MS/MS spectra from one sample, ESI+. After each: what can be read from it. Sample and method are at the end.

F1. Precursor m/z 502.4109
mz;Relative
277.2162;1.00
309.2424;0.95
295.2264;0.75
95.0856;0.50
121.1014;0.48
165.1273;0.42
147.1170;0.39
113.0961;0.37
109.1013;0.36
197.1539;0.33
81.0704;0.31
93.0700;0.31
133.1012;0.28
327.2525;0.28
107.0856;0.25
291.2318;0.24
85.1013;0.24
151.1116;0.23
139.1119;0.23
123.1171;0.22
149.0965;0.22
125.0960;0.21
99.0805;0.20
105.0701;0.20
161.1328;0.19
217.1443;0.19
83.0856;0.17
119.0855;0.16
By mass alone: 165.1273 C11H17O+, 161.1328 C12H17+, 151.1116 C10H15O+, 149.0965 C10H13O+, 147.1170 C11H15+, 139.1119 C9H15O+, 133.1012 C10H13+, 125.0960 C8H13O+, 123.1171 C9H15+, 121.1014 C9H13+, 119.0855 C9H11+, 113.0961 C7H13O+, 109.1013 C8H13+, 107.0856 C8H11+, 105.0701 C8H9+, 99.0805 C6H11O+, 95.0856 C7H11+, 93.0700 C7H9+, 85.1013 C6H13+, 83.0856 C6H11+, 81.0704 C6H9+. Ranked ion formulas (unconfirmed): C28H56NO6+ (score 0.33, explains 73%). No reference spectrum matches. tR 11.4 min.

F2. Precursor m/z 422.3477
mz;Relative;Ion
117.0548;1.00;C5H9O3+
223.1179;0.26;C9H19O6+
89.0598;0.21;
85.1014;0.19;C6H13+
87.0443;0.16;C4H7O2+
103.0391;0.08;C4H7O3+
163.0970;0.08;C7H15O4+
133.0860;0.08;
195.1228;0.06;C8H19O5+
179.0914;0.05;C7H15O5+
101.0599;0.03;
257.2483;0.02;
161.0817;0.02;
103.0754;0.02;
131.0705;0.02;
Tentatively methyl 2-[2-[2-(2-tridecoxyethoxy)ethoxy]ethoxy]acetate, CCCCCCCCCCCCCOCCOCCOCCOCC(=O)OC or a related isomer (C22H44O6, [M+NH4]+). Class: Carboxylic acids and derivatives. tR 11.2 min.
Structure candidates for C22H44O6 [M+NH4]+, most likely first: methyl 2-[2-[2-(2-tridecoxyethoxy)ethoxy]ethoxy]acetate, CCCCCCCCCCCCCOCCOCCOCCOCC(=O)OC, p=61%; not listed, p=39%

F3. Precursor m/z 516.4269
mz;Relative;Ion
277.2166;1.00;C18H29O2+
309.2426;0.91;
295.2270;0.81;
85.1015;0.65;C6H13+
113.0962;0.31;C7H13O+
165.1279;0.31;C11H17O+
95.0856;0.30;C7H11+
217.1437;0.24;C11H21O4+
121.1012;0.24;C9H13+
81.0702;0.23;C6H9+
139.1120;0.22;C9H15O+
107.0857;0.20;C8H11+
149.0967;0.18;C10H13O+
133.1014;0.18;C10H13+
111.1171;0.17;C8H15+
147.1172;0.17;C11H15+
135.1171;0.17;C10H15+
109.1014;0.16;C8H13+
93.0700;0.16;C7H9+
169.1226;0.15;C10H17O2+
141.1277;0.15;C9H17O+
291.2325;0.15;
151.1121;0.14;C10H15O+
197.1537;0.14;C12H21O2+
185.1171;0.14;C10H17O3+
327.2530;0.12;C19H35O4+
99.0807;0.12;C6H11O+
83.0857;0.12;C6H11+
Tentative composition C29H58NO6+. Another ion of the same compound would help confirm this. tR 11.7 min.

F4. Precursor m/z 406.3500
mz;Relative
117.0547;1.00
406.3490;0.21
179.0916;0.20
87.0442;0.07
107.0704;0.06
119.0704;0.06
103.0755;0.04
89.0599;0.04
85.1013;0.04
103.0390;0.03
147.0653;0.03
By mass alone: 119.0704 C5H11O3+, 117.0547 C5H9O3+, 107.0704 C4H11O3+, 87.0442 C4H7O2+. No confident formula. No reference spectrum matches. tR 11.8 min.

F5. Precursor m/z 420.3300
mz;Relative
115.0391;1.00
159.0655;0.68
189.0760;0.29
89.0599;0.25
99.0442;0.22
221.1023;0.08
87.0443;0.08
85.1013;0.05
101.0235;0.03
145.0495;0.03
By mass alone: 159.0655 C7H11O4+, 115.0391 C5H7O3+, 99.0442 C5H7O2+, 89.0599 C4H9O2+, 87.0443 C4H7O2+, 85.1013 C6H13+. No confident formula. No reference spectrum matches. tR 11.4 min.

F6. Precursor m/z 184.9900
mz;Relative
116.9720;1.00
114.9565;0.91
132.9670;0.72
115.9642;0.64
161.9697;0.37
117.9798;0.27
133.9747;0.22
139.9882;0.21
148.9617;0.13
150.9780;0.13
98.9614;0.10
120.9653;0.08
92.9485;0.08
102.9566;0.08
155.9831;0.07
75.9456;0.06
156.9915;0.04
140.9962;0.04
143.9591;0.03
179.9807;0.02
Likely inorganic or metal-containing ion. tR 11.6 min.

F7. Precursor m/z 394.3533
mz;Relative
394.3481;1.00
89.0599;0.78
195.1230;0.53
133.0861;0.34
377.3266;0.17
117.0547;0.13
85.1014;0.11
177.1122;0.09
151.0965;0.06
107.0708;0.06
Precursor loses NH3 to 377.3266. By mass alone: 151.0965 C6H15O4+, 133.0861 C6H13O3+, 117.0547 C5H9O3+, 107.0708 C4H11O3+, 89.0599 C4H9O2+, 85.1014 C6H13+. No confident formula. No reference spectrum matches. tR 11.2 min.

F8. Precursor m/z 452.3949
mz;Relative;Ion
89.0599;1.00;
133.0861;0.49;
435.3679;0.22;C24H51O6+
239.1490;0.20;C10H23O6+
85.1014;0.17;C6H13+
117.0548;0.15;C5H9O3+
177.1121;0.12;
83.0857;0.06;C6H11+
447.3445;0.05;
97.1011;0.05;C7H13+
103.0756;0.05;C5H11O2+
111.1171;0.04;C8H15+
151.0970;0.04;C6H15O4+
107.0703;0.03;
285.2780;0.02;
163.1331;0.02;
Tentatively CCCCCCCCCCCCCCOCCOCCOCCOCCOCCO or a related isomer (C24H50O6, [M+NH4]+). Class: Organooxygen compounds. tR 11.4 min.
Structure candidates for C24H50O6 [M+NH4]+, most likely first: CCCCCCCCCCCCCCOCCOCCOCCOCCOCCO, p=53%; not listed, p=47%

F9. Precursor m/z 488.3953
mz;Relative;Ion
277.2165;1.00;
309.2423;0.79;
125.0963;0.40;C8H13O+
121.1014;0.40;C9H13+
113.0962;0.34;C7H13O+
165.1278;0.29;C11H17O+
95.0858;0.29;C7H11+
139.1119;0.28;C9H15O+
107.0858;0.28;C8H11+
147.1169;0.25;C11H15+
81.0701;0.25;C6H9+
85.1015;0.24;C6H13+
295.2273;0.21;
217.1439;0.19;C11H21O4+
149.0965;0.18;C10H13O+
93.0703;0.18;C7H9+
109.1017;0.15;C8H13+
259.2062;0.13;C18H27O+
133.1012;0.13;C10H13+
183.1380;0.12;C11H19O2+
105.0701;0.12;C8H9+
119.0856;0.12;C9H11+
167.1070;0.11;C10H15O2+
197.1537;0.11;C12H21O2+
151.1120;0.10;C10H15O+
135.1171;0.10;C10H15+
447.3467;0.10;
291.2321;0.10;
Tentative composition C27H54NO6+. Another ion of the same compound would help confirm this. tR 11.2 min.

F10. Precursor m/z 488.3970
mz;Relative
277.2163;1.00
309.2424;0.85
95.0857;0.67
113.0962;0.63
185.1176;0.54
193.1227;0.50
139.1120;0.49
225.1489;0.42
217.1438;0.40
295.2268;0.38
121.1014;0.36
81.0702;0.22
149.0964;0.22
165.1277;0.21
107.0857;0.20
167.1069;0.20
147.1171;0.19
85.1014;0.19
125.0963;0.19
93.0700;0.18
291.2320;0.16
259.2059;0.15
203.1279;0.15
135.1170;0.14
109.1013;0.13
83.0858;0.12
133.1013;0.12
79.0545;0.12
By mass alone: 167.1069 C10H15O2+, 165.1277 C11H17O+, 149.0964 C10H13O+, 147.1171 C11H15+, 139.1120 C9H15O+, 135.1170 C10H15+, 133.1013 C10H13+, 125.0963 C8H13O+, 121.1014 C9H13+, 113.0962 C7H13O+, 109.1013 C8H13+, 107.0857 C8H11+, 95.0857 C7H11+, 93.0700 C7H9+, 85.1014 C6H13+, 83.0858 C6H11+, 81.0702 C6H9+, 79.0545 C6H7+. No confident formula. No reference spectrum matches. tR 11.4 min.

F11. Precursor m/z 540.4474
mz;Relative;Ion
89.0599;1.00;
133.0862;0.60;
85.1014;0.17;C6H13+
177.1125;0.15;
327.2018;0.12;C14H31O8+
523.4208;0.11;C28H59O8+
161.0964;0.10;C11H13O+
285.2786;0.08;C18H37O2+
87.0443;0.07;C4H7O2+
117.0916;0.07;C6H13O2+
97.1013;0.07;C7H13+
83.0856;0.06;C6H11+
447.3441;0.06;
95.0856;0.04;
329.3046;0.03;
109.1015;0.03;
93.0700;0.03;
115.0757;0.03;
117.0551;0.03;
111.1171;0.03;
119.0856;0.03;
121.1013;0.03;
145.1020;0.02;
161.1320;0.02;
283.1747;0.02;
239.1491;0.02;
105.0700;0.02;
109.0652;0.02;
Tentatively CCCCCCCCCCCCCCOCCOCCOCCOCCOCCOCCOCCO or a related isomer (C28H58O8, [M+NH4]+). Class: Organooxygen compounds. tR 11.3 min.
Structure candidates for C28H58O8 [M+NH4]+, most likely first: CCCCCCCCCCCCCCOCCOCCOCCOCCOCCOCCOCCO, p=51%; not listed, p=49%

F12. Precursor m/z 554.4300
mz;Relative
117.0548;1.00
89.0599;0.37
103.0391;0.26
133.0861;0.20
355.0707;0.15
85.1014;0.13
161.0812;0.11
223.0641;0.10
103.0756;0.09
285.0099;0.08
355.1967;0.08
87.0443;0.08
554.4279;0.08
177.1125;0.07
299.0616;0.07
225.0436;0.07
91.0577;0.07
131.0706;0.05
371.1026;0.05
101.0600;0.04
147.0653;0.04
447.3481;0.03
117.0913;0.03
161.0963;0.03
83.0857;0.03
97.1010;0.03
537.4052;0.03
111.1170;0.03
By mass alone: 161.0812 C7H13O4+, 133.0861 C6H13O3+, 117.0548 C5H9O3+, 103.0756 C5H11O2+, 103.0391 C4H7O3+, 89.0599 C4H9O2+, 87.0443 C4H7O2+, 85.1014 C6H13+. No confident formula. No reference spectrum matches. tR 11.2 min.

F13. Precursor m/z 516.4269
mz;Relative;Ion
85.1014;1.00;C6H13+
309.2420;0.93;
277.2159;0.91;C18H29O2+
121.1010;0.42;C9H13+
95.0856;0.41;C7H11+
113.0964;0.39;C7H13O+
165.1277;0.39;C11H17O+
463.2887;0.36;
147.1171;0.33;C11H15+
295.2275;0.33;
139.1116;0.29;C9H15O+
133.1013;0.27;C10H13+
93.0700;0.27;C7H9+
81.0700;0.25;C6H9+
327.2534;0.24;C19H35O4+
107.0857;0.22;C8H11+
149.0963;0.20;C10H13O+
99.0804;0.20;C6H11O+
185.1173;0.19;C10H17O3+
157.1228;0.19;C9H17O2+
109.1011;0.18;C8H13+
135.1167;0.17;C10H15+
131.0856;0.16;C10H11+
123.1171;0.15;C9H15+
197.1542;0.15;C12H21O2+
105.0703;0.10;C8H9+
83.0856;0.09;C6H11+
161.1330;0.09;C12H17+
Tentative composition C29H58NO6+. Another ion of the same compound would help confirm this. tR 11.7 min.

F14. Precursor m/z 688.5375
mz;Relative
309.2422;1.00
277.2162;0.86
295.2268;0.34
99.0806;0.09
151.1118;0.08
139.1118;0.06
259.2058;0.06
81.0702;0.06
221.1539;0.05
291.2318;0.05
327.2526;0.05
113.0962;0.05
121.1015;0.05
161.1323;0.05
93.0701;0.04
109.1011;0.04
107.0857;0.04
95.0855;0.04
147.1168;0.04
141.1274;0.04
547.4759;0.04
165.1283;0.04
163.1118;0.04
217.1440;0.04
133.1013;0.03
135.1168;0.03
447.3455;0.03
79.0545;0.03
By mass alone: 151.1118 C10H15O+, 139.1118 C9H15O+, 121.1015 C9H13+, 113.0962 C7H13O+, 99.0806 C6H11O+, 81.0702 C6H9+. Ranked ion formulas (unconfirmed): C38H74NO9+ (score 0.49, explains 100%). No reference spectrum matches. tR 11.7 min.

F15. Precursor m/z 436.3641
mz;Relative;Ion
171.1381;1.00;C10H19O2+
131.1069;0.47;C7H15O2+
87.0443;0.31;C4H7O2+
163.0966;0.28;C7H15O4+
111.1170;0.26;C8H15+
89.0599;0.24;
103.0390;0.16;C4H7O3+
115.0757;0.15;C6H11O2+
103.0754;0.13;C5H11O2+
117.0548;0.11;C5H9O3+
93.0699;0.05;C7H9+
109.1011;0.05;C8H13+
195.1222;0.05;C8H19O5+
147.1020;0.05;C7H15O3+
83.0860;0.05;C6H11+
191.0917;0.04;C8H15O5+
209.1023;0.04;C8H17O6+
85.1011;0.04;C6H13+
97.0649;0.04;
154.1230;0.03;
418.3176;0.03;
172.1334;0.03;
107.0706;0.03;
123.0798;0.03;
199.1693;0.03;
127.1119;0.03;
133.0866;0.03;
159.9270;0.03;
Ion C23H50NO6+, likely [M+NH4]+ of C23H46O6; structure open. A better scan would help confirm this. tR 11.4 min.
Structure candidates for C23H46O6 [M+NH4]+, most likely first: 2-[2-[2-(2-pentadecoxyethoxy)ethoxy]ethoxy]acetic acid, CCCCCCCCCCCCCCCOCCOCCOCCOCC(=O)O, p=36%; not listed, p=64%

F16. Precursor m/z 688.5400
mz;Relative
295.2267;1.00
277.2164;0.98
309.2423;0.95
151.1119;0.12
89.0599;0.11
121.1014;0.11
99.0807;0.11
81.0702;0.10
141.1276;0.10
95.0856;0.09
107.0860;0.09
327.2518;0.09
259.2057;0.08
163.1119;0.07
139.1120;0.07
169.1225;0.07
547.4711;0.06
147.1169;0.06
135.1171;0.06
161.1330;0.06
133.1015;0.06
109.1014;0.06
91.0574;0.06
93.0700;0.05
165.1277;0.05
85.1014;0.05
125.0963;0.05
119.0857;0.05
By mass alone: 169.1225 C10H17O2+, 165.1277 C11H17O+, 163.1119 C11H15O+, 161.1330 C12H17+, 151.1119 C10H15O+, 147.1169 C11H15+, 141.1276 C9H17O+, 139.1120 C9H15O+, 135.1171 C10H15+, 133.1015 C10H13+, 125.0963 C8H13O+, 121.1014 C9H13+, 119.0857 C9H11+, 109.1014 C8H13+, 107.0860 C8H11+, 99.0807 C6H11O+, 95.0856 C7H11+, 93.0700 C7H9+, 89.0599 C4H9O2+, 85.1014 C6H13+, 81.0702 C6H9+. No confident formula. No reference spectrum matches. tR 11.5 min.

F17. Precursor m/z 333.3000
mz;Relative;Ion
89.0599;1.00;
151.0967;0.39;C6H15O4+
133.0861;0.19;
85.1014;0.19;C6H13+
107.0705;0.07;C4H11O3+
97.1013;0.02;
Tentatively 2-[2-(2-tridecoxyethoxy)ethoxy]ethanol, CCCCCCCCCCCCCOCCOCCOCCO or a related isomer (C19H40O4, [M+H]+). Class: Organooxygen compounds. tR 11.1 min.
Structure candidates for C19H40O4 [M+H]+, most likely first: 2-[2-(2-tridecoxyethoxy)ethoxy]ethanol, CCCCCCCCCCCCCOCCOCCOCCO, p=62%; 2-[2-[2-(11-methyldodecoxy)ethoxy]ethoxy]ethanol, CC(C)CCCCCCCCCCOCCOCCOCCO, p=4%; not listed, p=34%

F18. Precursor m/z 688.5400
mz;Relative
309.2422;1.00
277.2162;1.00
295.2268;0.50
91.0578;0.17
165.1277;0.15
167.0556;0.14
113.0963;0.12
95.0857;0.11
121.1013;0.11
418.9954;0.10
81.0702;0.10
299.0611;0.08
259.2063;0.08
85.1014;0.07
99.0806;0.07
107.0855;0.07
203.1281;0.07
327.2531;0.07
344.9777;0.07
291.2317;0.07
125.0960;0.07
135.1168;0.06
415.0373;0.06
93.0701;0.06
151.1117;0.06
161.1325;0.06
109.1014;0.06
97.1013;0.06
By mass alone: 165.1277 C11H17O+, 161.1325 C12H17+, 151.1117 C10H15O+, 135.1168 C10H15+, 125.0960 C8H13O+, 121.1013 C9H13+, 113.0963 C7H13O+, 109.1014 C8H13+, 107.0855 C8H11+, 99.0806 C6H11O+, 97.1013 C7H13+, 95.0857 C7H11+, 93.0701 C7H9+, 85.1014 C6H13+, 81.0702 C6H9+. No confident formula. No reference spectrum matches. tR 11.6 min.

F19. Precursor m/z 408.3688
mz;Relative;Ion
89.0599;1.00;
195.1230;0.50;C8H19O5+
391.3425;0.43;C22H47O5+
133.0861;0.42;
408.3636;0.31;
85.1014;0.16;C6H13+
177.1123;0.14;
107.0704;0.09;C4H11O3+
117.0548;0.08;C5H9O3+
151.0966;0.06;C6H15O4+
83.0858;0.04;
285.2785;0.04;
97.1012;0.03;
111.1170;0.02;
Tentatively 2-[2-[2-(2-tetradecoxyethoxy)ethoxy]ethoxy]ethanol, CCCCCCCCCCCCCCOCCOCCOCCOCCO or a related isomer (C22H46O5, [M+NH4]+). Class: Organooxygen compounds. tR 11.4 min.
Structure candidates for C22H46O5 [M+NH4]+, most likely first: 2-[2-[2-(2-tetradecoxyethoxy)ethoxy]ethoxy]ethanol, CCCCCCCCCCCCCCOCCOCCOCCOCCO, p=69%; not listed, p=31%

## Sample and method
Source given for the study: environmental samples
Instrument: Q Exactive
Preparation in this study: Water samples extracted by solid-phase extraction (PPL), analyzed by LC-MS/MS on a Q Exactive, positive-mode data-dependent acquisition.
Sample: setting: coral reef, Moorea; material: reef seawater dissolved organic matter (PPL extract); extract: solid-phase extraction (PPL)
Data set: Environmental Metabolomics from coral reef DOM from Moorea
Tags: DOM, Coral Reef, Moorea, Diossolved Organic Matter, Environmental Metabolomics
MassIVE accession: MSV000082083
